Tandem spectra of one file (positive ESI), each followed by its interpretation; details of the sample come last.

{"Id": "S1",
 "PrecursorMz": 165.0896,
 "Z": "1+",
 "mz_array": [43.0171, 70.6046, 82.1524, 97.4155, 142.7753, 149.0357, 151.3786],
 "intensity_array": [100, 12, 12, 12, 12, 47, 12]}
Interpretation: Best ion formula, uncertain: C10H13O2+. This scan alone may not settle the call. Much of the strong signal is not assigned to this ion. RT = 10.3 min Collision energy 20.

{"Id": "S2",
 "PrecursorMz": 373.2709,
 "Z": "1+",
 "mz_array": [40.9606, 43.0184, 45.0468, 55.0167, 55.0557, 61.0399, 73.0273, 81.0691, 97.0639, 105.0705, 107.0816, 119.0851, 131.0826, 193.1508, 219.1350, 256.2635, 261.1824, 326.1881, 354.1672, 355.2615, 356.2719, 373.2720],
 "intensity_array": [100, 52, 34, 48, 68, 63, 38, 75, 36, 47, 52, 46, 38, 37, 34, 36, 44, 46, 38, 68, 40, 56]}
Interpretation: Best ion formula, uncertain: C24H37O3+. This scan alone may not settle the call. Much of the strong signal is not assigned to this ion. RT = 10.3 min Collision energy 20.

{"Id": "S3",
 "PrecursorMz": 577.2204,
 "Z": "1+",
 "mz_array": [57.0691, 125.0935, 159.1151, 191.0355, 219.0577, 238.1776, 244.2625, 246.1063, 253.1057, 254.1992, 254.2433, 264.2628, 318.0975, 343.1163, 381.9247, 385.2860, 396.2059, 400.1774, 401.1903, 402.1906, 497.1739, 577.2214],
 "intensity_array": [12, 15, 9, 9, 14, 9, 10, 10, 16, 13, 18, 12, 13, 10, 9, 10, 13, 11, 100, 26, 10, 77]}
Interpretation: Best ion formula, uncertain: C27H38NaO12+. (p = 0.57). RT = 10.3 min Collision energy 20.
Peak assignments: 577.2214 C27H38NaO12+ (precursor); 401.1903 C21H30NaO6+ (C6H8O6 lost); 343.1163 C19H19O6+; 253.1057 C13H17O5+; 159.1151 C12H15+; 125.0935 C6H14NaO+; 57.0691 C4H9+

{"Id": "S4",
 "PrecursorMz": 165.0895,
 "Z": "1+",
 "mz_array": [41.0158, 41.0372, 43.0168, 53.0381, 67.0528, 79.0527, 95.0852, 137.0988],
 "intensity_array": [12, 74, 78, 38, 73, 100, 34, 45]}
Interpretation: Best ion formula, uncertain: C10H13O2+. (p = 0.61). RT = 10.3 min Collision energy 20.
Peak assignments: 95.0852 C7H11+ (C3H2O2 lost); 79.0527 C6H7+ (C4H6O2 lost); 67.0528 C5H7+ (C5H6O2 lost); 53.0381 C4H5+ (C6H8O2 lost); 43.0168 C2H3O+ (C8H10O lost)

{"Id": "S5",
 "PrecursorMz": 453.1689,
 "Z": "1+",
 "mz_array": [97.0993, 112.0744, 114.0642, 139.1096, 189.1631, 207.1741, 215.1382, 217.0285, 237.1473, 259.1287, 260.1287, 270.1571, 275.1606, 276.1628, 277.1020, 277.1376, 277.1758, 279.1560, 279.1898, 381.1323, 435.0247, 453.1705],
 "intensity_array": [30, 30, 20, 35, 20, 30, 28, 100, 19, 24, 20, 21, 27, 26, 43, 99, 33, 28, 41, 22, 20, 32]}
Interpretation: Best ion formula, uncertain: C20H30NaO10+. RT = 10.3 min Collision energy 20.

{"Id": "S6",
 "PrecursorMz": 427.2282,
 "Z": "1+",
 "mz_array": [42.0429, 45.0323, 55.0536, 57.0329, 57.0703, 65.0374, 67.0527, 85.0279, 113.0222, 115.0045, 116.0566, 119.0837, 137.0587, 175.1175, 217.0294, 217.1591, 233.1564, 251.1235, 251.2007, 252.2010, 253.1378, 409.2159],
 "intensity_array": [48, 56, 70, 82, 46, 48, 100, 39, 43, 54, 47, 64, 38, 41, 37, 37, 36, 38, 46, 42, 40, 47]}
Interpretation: Best ion formula, uncertain: C22H35O8+. RT = 10.4 min Collision energy 20.

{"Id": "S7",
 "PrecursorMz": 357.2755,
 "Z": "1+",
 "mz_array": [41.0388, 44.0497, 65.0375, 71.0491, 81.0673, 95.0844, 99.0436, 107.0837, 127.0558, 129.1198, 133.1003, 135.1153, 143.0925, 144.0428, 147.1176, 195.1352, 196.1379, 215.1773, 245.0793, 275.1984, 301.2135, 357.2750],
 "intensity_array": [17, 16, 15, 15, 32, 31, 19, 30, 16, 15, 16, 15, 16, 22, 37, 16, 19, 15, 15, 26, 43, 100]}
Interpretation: Best ion formula, uncertain: C24H37O2+. RT = 10.4 min Collision energy 20.

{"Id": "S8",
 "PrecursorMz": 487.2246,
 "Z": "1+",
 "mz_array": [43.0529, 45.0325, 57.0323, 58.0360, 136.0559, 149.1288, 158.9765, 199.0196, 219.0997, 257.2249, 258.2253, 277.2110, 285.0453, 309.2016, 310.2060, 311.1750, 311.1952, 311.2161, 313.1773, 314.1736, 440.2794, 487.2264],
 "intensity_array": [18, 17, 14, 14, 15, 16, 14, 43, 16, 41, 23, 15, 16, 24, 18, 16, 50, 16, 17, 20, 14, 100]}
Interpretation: Best ion formula, uncertain: C25H36NaO8+. This scan alone may not settle the call. (p = 0.83). RT = 10.4 min Collision energy 20.
Peak assignments: 487.2264 C25H36NaO8+ (precursor); 313.1773 C20H25O3+ (C5H11NaO5 lost); 311.1952 C19H28NaO2+ (C6H8O6 lost); 309.2016 C16H30NaO4+ (C9H6O4 lost); 277.2110 C16H30NaO2+; 257.2249 C19H29+; 219.0997 C13H15O3+; 199.0196 C6H8NaO6+; 57.0323 C3H5O+; 45.0325 C2H5O+

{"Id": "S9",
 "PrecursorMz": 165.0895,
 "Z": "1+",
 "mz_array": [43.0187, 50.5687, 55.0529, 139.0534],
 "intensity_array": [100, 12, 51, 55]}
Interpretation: Best ion formula, uncertain: C10H13O2+. RT = 10.4 min Collision energy 20.

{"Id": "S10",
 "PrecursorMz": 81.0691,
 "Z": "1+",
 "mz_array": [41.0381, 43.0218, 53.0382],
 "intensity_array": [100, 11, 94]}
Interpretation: The ion is C6H9+. (p = 0.91). RT = 10.3 min Collision energy 20.
Peak assignments: 53.0382 C4H5+ (C2H4 lost); 41.0381 C3H5+ (C3H4 lost)

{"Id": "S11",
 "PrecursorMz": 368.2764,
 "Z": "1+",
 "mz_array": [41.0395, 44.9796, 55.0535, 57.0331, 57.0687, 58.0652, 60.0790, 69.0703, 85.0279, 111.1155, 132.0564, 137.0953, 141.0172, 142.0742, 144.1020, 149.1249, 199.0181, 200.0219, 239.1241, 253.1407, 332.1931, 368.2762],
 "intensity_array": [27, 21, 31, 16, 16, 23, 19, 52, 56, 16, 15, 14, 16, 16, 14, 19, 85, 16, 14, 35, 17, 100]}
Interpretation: Best ion formula, uncertain: C21H38NO4+. This scan alone may not settle the call. RT = 10.2 min Collision energy 20.

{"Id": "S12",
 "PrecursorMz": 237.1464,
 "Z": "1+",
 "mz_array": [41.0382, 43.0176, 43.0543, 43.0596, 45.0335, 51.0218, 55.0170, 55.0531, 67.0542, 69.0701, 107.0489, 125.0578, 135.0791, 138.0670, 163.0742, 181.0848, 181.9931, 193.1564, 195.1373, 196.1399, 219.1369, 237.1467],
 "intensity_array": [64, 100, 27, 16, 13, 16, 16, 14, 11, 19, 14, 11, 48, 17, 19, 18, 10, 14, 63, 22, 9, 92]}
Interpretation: Ion C14H21O3+, likely [M+H]+ of C14H20O3; structure open. (p = 0.74). RT = 10.4 min Collision energy 20.
Peak assignments: 237.1467 C14H21O3+ (precursor); 219.1369 C14H19O2+ (H2O lost); 195.1373 C12H19O2+ (C2H2O lost); 193.1564 C13H21O+ (CO2 lost); 181.0848 C10H13O3+ (C4H8 lost); 163.0742 C10H11O2+ (C4H10O lost); 138.0670 C8H10O2+•; 135.0791 C9H11O+ (C5H10O2 lost); 125.0578 C7H9O2+ (C7H12O lost); 107.0489 C7H7O+ (C7H14O2 lost); 69.0701 C5H9+ (C9H12O3 lost); 67.0542 C5H7+ (C9H14O3 lost); 55.0531 C4H7+ (C10H14O3 lost); 55.0170 C3H3O+ (C11H18O2 lost); 51.0218 C4H3+ (C10H18O3 lost); 45.0335 C2H5O+ (C12H16O2 lost); 43.0543 C3H7+ (C11H14O3 lost); 43.0176 C2H3O+ (C12H18O2 lost); 41.0382 C3H5+ (C11H16O3 lost)

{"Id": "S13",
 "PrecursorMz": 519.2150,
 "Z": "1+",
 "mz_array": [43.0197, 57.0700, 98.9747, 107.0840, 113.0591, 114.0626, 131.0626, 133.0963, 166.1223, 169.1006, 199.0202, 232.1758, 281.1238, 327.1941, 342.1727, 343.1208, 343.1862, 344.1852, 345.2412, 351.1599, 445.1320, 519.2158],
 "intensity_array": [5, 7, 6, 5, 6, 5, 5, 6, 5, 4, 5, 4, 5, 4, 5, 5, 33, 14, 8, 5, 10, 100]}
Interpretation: Best ion formula, uncertain: C25H36NaO10+. This scan alone may not settle the call. RT = 10.3 min Collision energy 20.

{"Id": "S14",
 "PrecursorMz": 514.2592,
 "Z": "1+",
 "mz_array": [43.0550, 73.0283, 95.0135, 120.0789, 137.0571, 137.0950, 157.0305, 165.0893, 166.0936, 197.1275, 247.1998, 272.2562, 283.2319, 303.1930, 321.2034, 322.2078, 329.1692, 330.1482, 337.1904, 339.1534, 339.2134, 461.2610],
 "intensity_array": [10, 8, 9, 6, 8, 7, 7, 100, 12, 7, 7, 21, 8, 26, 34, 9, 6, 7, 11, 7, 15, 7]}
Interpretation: Best ion formula, uncertain: C25H40NO10+. This scan alone may not settle the call. (p = 0.77). RT = 10.3 min Collision energy 20.
Peak assignments: 339.2134 C19H31O5+ (C6H9NO5 lost); 321.2034 C19H29O4+ (C6H11NO6 lost); 303.1930 C19H27O3+; 272.2562 C16H34NO2+; 165.0893 C10H13O2+; 137.0950 C9H13O+; 73.0283 C3H5O2+

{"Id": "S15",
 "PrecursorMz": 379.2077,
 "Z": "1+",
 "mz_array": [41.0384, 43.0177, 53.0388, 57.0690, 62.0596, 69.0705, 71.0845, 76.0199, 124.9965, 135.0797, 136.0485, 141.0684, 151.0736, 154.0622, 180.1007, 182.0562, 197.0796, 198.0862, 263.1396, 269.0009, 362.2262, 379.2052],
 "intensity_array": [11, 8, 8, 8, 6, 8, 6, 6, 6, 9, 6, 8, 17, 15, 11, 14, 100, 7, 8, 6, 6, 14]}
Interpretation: [M+H]+ of C21H30O6; best candidate, uncertain: CCCCCCCCCC(=CC1=C(C)C(=O)C(OC)=C(OC)C1=O)C(=O)O. (p = 0.62). RT = 10.3 min Collision energy 20.
Candidates for C21H30O6 [M+H]+, with the chance of each: CCCCCCCCCC(=CC1=C(C)C(=O)C(OC)=C(OC)C1=O)C(=O)O: 62%; not listed: 38%
Peak assignments: 379.2052 C21H31O6+ (precursor); 197.0796 C10H13O4+ (C11H18O2 lost); 182.0562 C9H10O4+•; 154.0622 C8H10O3+•; 151.0736 C9H11O2+; 141.0684 C11H9+; 135.0797 C9H11O+; 71.0845 C5H11+; 57.0690 C4H9+; 53.0388 C4H5+; 43.0177 C2H3O+; 41.0384 C3H5+

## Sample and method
Source: Homo sapiens
MS platform: Bruker TIMS tof MS
Study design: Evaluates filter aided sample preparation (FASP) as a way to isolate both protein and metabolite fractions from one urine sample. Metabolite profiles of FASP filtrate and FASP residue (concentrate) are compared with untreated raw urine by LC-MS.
Extract: FASP residue (concentrate)
Material: urine
This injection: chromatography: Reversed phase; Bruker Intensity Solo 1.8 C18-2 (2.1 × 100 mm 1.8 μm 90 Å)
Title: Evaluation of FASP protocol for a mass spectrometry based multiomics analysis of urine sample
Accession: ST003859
